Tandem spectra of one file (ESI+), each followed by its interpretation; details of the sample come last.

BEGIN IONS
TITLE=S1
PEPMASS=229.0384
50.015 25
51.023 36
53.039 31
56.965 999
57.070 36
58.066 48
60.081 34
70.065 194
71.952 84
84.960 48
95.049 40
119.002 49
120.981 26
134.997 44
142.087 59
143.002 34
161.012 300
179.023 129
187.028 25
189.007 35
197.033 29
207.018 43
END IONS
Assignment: Reads as calcium adduct ion (CaC8H13O5+). RT = 2.0 min

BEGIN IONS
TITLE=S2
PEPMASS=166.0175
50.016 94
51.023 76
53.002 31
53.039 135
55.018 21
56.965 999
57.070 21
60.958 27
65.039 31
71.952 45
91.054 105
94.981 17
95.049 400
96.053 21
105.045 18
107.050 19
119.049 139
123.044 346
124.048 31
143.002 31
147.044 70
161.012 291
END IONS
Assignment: By mass alone: 91.054 C7H7+, 51.023 C4H3+. No confident formula. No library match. RT = 2.0 min

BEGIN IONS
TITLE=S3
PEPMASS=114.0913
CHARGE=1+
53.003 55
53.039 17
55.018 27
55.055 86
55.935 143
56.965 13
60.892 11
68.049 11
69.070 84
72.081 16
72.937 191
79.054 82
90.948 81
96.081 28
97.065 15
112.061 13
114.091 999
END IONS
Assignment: Ion formula C6H12NO+; adduct and structure open. RT = 2.0 min

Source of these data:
Organism or sample type: Homo sapiens
Mass spectrometer: Q Exactive
Clinical group: first episode psychosis
Material: plasma
Title: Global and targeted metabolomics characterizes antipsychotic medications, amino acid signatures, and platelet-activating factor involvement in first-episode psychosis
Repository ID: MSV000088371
